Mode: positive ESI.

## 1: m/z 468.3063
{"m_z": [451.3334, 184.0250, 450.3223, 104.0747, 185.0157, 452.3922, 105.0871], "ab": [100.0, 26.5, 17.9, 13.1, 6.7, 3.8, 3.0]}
Tentative composition C22H47NO7P+. Some main peaks are unassigned, so the spectrum may be mixed. RT = 670 s

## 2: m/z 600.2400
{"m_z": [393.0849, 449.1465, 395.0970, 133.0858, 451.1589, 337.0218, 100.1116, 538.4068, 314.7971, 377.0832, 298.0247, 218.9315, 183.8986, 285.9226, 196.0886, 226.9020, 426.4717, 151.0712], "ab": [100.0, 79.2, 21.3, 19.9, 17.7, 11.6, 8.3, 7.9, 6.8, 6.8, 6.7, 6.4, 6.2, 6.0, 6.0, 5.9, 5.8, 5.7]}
Small ions: 133.0858 C6H13O3+, 100.1116 C6H14N+. Often a marker: 133.0858 (polyethylene glycol unit); isomers are possible. Formula: undetermined. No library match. RT = 679 s

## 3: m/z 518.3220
{"m_z": [184.0724, 104.1067, 518.3214, 500.3120, 146.9810, 258.1090, 335.2557, 458.2339, 124.9989, 459.2398, 100.1120, 312.2600], "ab": [100.0, 50.8, 13.3, 7.6, 3.9, 2.3, 1.8, 1.5, 1.5, 1.4, 1.2, 1.2], "ion": ["C5H15NO4P+", "C5H14NO+", "C26H49NO7P+ precursor", "C26H47NO6P+ (H2O lost)", "", "", "", "", "", "", "", ""]}
Ion C26H49NO7P+, likely [M+H]+ of C26H48NO7P; structure open. Class: Glycerophospholipids. Estimated probability 0.89. RT = 688 s

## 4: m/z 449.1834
{"m_z": [117.0096, 243.0171, 147.0199, 155.0098, 165.0304, 313.2727, 136.9993, 417.1574, 213.0067, 149.0357, 361.0952, 179.0460, 193.0251, 211.0367, 97.0046, 353.1862, 98.9840, 197.0562, 215.0820, 449.1810, 159.0201, 210.9909], "ab": [100.0, 71.5, 44.9, 33.5, 28.2, 22.4, 22.1, 14.5, 14.5, 13.0, 12.7, 11.8, 10.9, 10.0, 7.6, 6.8, 6.8, 6.1, 5.3, 5.1, 4.9, 4.8], "ion": ["", "C6H13O6P2+", "C5H8O3P+", "", "C5H10O4P+", "", "C3H6O4P+", "C19H31O6P2+ (CH4O lost)", "C5H11O5P2+", "C5H10O3P+", "C15H23O6P2+ (C5H12O lost)", "C6H12O4P+", "", "", "CH6O3P+", "C19H30O4P+ (CH5O3P lost)", "H4O4P+", "", "C10H16O3P+", "C20H35O7P2+ precursor", "C6H8O3P+", "C5H9O5P2+"]}
Tentative composition C20H35O7P2+. Estimated probability 0.58. RT = 725 s

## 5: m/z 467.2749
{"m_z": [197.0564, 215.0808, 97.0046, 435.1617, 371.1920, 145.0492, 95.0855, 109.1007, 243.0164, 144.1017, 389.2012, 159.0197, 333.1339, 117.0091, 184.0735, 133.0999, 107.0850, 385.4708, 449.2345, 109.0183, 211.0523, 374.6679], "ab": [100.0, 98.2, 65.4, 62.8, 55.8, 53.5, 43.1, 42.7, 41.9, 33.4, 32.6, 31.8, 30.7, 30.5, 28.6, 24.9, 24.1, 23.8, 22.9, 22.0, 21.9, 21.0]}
Small ions: 145.0492 C6H9O4+, 144.1017 C7H14NO2+, 109.1007 C8H13+, 107.0850 C8H11+, 95.0855 C7H11+. Formula: undetermined. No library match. RT = 741 s

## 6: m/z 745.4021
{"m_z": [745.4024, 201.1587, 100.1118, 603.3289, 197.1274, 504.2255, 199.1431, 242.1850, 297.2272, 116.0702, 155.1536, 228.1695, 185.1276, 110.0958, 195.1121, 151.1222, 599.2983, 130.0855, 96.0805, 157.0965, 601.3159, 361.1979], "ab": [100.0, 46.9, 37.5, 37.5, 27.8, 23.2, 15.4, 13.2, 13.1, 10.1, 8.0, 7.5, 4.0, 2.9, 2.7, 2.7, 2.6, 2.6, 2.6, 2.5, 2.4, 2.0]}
Small ions: 157.0965 C7H13N2O2+, 155.1536 C9H19N2+, 151.1222 C9H15N2+, 116.0702 C5H10NO2+, 110.0958 C7H12N+, 100.1118 C6H14N+, 96.0805 C6H10N+. Formula: undetermined. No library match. RT = 787 s

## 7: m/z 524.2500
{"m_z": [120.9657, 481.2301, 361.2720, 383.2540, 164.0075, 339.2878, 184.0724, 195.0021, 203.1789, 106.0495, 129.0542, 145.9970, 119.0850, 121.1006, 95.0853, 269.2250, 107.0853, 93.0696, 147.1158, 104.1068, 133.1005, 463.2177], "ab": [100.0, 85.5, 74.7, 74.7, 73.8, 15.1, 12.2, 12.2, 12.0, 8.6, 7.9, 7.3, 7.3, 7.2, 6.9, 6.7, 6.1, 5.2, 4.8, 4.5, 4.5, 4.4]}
Small ions: 129.0542 C6H9O3+, 121.1006 C9H13+, 119.0850 C9H11+, 107.0853 C8H11+, 106.0495 C3H8NO3+, 95.0853 C7H11+, 93.0696 C7H9+. Formula: undetermined. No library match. RT = 788 s

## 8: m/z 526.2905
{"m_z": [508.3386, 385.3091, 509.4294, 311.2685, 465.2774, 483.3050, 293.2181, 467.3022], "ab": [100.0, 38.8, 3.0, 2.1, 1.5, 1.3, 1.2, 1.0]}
The ion is C27H45NO7P+. This scan alone may not settle the call. Some main peaks are unassigned, so the spectrum may be mixed. RT = 792 s

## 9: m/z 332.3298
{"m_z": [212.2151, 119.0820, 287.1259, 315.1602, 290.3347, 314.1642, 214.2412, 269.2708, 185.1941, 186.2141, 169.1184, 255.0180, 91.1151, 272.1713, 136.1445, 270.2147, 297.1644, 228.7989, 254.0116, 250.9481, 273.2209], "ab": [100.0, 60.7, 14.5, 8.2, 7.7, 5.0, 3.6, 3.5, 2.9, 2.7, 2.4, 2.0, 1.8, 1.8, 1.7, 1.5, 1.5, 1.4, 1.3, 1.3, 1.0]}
The ion is C23H42N+. This scan alone may not settle the call. Some main peaks are unassigned, so the spectrum may be mixed. RT = 809 s

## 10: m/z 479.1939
{"m_z": [273.0278, 117.0096, 127.0150, 147.0197, 274.0301, 179.0459, 339.2809, 184.0718, 243.0175, 354.1877, 209.0568, 324.1785, 118.0130, 148.0236, 210.0586, 165.0305, 180.0490, 195.0409, 206.9806, 104.1065, 100.1117, 244.0181], "ab": [100.0, 95.9, 87.6, 55.6, 52.4, 34.5, 31.0, 28.8, 27.1, 26.2, 23.2, 19.7, 17.8, 16.5, 15.9, 15.0, 11.9, 10.4, 10.2, 10.0, 9.7, 9.2], "ion": ["C7H15O7P2+", "", "C2H8O4P+", "C5H8O3P+", "", "C6H12O4P+", "", "C9H12O4+•", "C6H13O6P2+", "", "C7H14O5P+", "", "", "", "", "C5H10O4P+", "", "C6H12O5P+", "C2H9O7P2+", "", "", ""]}
Tentative composition C21H37O8P2+. This scan alone may not settle the call. Estimated probability 0.72. RT = 822 s

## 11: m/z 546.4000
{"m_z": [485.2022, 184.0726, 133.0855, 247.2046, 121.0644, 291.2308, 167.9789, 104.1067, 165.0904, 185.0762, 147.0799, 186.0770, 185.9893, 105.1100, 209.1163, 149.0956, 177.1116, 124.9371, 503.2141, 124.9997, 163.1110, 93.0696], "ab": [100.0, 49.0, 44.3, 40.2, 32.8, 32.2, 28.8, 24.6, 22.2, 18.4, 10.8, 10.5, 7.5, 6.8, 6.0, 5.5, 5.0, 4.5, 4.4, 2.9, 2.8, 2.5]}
Small ions: 149.0956 C10H13O+, 133.0855 C6H13O3+, 121.0644 C8H9O+, 104.1067 C5H14NO+. Often a marker: 133.0855 (polyethylene glycol unit), 104.1067 (choline); isomers are possible. Formula: undetermined. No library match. RT = 828 s

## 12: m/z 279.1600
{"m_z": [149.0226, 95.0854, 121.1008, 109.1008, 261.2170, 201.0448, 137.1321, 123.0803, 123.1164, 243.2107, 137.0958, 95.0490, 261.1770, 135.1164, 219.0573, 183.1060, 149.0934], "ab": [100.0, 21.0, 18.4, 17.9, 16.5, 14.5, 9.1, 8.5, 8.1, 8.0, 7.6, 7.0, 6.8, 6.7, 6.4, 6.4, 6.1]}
Small ions: 137.1321 C10H17+, 137.0958 C9H13O+, 135.1164 C10H15+, 123.1164 C9H15+, 123.0803 C8H11O+, 121.1008 C9H13+, 109.1008 C8H13+, 95.0854 C7H11+, 95.0490 C6H7O+. Ranked ion formulas (unconfirmed): C13H27O4S+ (66% of fragment height). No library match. RT = 839 s

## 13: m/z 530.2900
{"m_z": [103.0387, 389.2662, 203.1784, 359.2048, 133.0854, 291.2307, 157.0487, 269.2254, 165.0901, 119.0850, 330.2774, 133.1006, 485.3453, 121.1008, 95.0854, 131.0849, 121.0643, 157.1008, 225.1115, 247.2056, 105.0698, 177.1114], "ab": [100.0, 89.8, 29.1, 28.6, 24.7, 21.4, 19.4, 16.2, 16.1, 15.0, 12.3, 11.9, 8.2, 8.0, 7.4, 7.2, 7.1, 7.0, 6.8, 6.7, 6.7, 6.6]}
Small ions: 157.1008 C12H13+, 133.1006 C10H13+, 133.0854 C6H13O3+, 131.0849 C10H11+, 121.1008 C9H13+, 121.0643 C8H9O+, 119.0850 C9H11+, 105.0698 C8H9+, 103.0387 C4H7O3+, 95.0854 C7H11+. Often a marker: 133.0854 (polyethylene glycol unit); isomers are possible. Ranked ion formulas (unconfirmed): C24H45NNaO10+ (97% of fragment height). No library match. RT = 844 s

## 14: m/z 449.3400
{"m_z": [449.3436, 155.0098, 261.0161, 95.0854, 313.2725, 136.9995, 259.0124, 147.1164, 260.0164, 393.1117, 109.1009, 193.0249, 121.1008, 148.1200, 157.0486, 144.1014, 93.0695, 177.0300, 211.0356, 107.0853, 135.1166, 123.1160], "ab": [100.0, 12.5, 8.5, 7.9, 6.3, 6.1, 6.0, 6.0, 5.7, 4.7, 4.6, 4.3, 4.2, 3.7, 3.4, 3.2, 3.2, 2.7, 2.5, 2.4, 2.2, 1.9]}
Small ions: 147.1164 C11H15+, 144.1014 C7H14NO2+, 135.1166 C10H15+, 123.1160 C9H15+, 121.1008 C9H13+, 109.1009 C8H13+, 107.0853 C8H11+, 95.0854 C7H11+, 93.0695 C7H9+. Formula: undetermined. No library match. RT = 848 s

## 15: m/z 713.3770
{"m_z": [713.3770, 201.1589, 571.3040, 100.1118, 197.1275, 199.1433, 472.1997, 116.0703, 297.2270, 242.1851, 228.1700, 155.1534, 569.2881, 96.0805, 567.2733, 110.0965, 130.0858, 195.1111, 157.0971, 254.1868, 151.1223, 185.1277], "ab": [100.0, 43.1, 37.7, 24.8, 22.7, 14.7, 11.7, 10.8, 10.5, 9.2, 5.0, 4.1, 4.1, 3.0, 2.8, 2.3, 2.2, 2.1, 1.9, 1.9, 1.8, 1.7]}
Small ions: 155.1534 C9H19N2+, 130.0858 C6H12NO2+, 116.0703 C5H10NO2+, 110.0965 C7H12N+, 100.1118 C6H14N+, 96.0805 C6H10N+. Formula: undetermined. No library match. RT = 850 s

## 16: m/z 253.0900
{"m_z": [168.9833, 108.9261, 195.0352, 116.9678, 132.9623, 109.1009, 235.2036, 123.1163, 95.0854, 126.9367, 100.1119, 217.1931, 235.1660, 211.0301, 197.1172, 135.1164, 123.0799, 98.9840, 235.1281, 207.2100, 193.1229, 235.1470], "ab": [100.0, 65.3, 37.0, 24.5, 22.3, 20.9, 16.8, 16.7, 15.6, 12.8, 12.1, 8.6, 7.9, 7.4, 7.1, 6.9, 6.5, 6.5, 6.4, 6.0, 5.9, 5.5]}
Small ions: 135.1164 C10H15+, 123.1163 C9H15+, 123.0799 C8H11O+, 109.1009 C8H13+, 95.0854 C7H11+. Formula: undetermined. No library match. RT = 861 s

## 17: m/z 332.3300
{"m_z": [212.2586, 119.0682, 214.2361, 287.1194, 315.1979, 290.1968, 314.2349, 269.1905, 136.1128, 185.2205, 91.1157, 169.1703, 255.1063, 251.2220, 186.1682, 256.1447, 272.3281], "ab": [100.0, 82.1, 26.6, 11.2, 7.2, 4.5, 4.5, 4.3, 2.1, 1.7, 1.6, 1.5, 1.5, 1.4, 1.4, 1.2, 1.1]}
The ion is C23H42N+. This scan alone may not settle the call. Some main peaks are unassigned, so the spectrum may be mixed. RT = 876 s

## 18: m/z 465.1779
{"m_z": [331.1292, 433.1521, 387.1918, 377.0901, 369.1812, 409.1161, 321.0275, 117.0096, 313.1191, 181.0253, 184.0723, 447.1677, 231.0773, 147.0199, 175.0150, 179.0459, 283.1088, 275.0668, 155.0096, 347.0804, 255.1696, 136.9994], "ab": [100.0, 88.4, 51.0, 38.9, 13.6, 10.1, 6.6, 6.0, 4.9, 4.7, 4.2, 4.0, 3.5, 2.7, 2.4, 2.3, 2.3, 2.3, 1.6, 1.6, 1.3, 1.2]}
Precursor loses CH4O to 433.1521, C4H8 to 409.1161. Ranked ion formulas (unconfirmed): C20H35O8P2+ (100% of fragment height). If right, neutral C20H34O8P2, [M+H]+. Assuming C20H35O8P2+: main product ions: 447.1677 C20H33O7P2+, 433.1521 C19H31O7P2+, 409.1161 C16H27O8P2+, 377.0901 C15H23O7P2+, 369.1812 C19H30O5P+, 321.0275 C11H15O7P2+, 313.1191 C15H22O5P+, 181.0253 C5H10O5P+. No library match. RT = 887 s

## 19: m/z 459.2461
{"m_z": [459.2465, 146.9812, 313.2726, 415.2206, 176.9913, 403.2024, 335.2554, 95.0853, 257.2467, 109.1006, 239.2368], "ab": [100.0, 40.7, 31.6, 5.0, 1.3, 1.1, 0.9, 0.9, 0.7, 0.7, 0.5], "ion": ["C21H41NaO7P+ precursor", "C2H5NaO4P+", "C19H37O3+", "C19H37NaO6P+ (C2H4O lost)", "", "", "", "", "", "", ""]}
Tentatively C=COP(=O)(O)OCC(O)COC(=O)CCCCCCCCCCCCCCC or a related isomer (C21H41O7P, [M+Na]+). Estimated probability 0.51. RT = 959 s.
Candidates for C21H41O7P [M+Na]+, with the chance of each: 25% C=COP(=O)(O)OCC(O)COC(=O)CCCCCCCCCCCCCCC; 10% CCCCCCCCCCCCCCCC(=O)OCC(O)COP1(=O)OCCO1 (in silico); 65% other

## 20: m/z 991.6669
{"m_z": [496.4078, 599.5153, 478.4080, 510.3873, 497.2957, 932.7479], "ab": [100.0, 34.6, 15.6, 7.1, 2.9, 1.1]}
The ion is C48H101N2O14P2+. This scan alone may not settle the call. RT = 965 s

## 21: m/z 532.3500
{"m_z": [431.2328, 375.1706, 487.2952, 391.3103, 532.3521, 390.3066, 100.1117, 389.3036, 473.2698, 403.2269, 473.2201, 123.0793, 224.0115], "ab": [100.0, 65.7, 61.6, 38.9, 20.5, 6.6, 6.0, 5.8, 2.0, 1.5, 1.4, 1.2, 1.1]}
Small ions: 100.1117 C6H14N+. Ranked ion formulas (unconfirmed): C33H46N3O3+ (86% of fragment height). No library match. RT = 1001 s

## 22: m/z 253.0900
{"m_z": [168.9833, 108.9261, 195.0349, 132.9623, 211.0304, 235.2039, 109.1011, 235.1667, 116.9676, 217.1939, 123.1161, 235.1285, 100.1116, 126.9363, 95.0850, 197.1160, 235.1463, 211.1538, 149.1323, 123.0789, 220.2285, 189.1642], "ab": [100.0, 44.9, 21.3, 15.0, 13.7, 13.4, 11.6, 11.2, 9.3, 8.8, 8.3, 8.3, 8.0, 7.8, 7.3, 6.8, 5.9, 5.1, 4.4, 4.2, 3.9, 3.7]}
Small ions: 123.1161 C9H15+, 109.1011 C8H13+, 95.0850 C7H11+. Formula: undetermined. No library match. RT = 1004 s

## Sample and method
Sample origin: Mus musculus
Acquired on: LTQ Orbitrap Velos
Study design: Mouse lungs were collected after infection with wild-type H7N9 influenza virus, mutant H7N9 viruses or mock inoculum. Lipidomics was measured at 1, 2, 4 and 7 days post infection to follow the host lipid response over time.
Run details: material: lung; method: lipidomics LC-MS/MS positive mode, LTQ Orbitrap Velos; time: 4 days
Study: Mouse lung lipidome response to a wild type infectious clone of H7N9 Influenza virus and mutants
Keywords: omics, lipidomics, H7N9
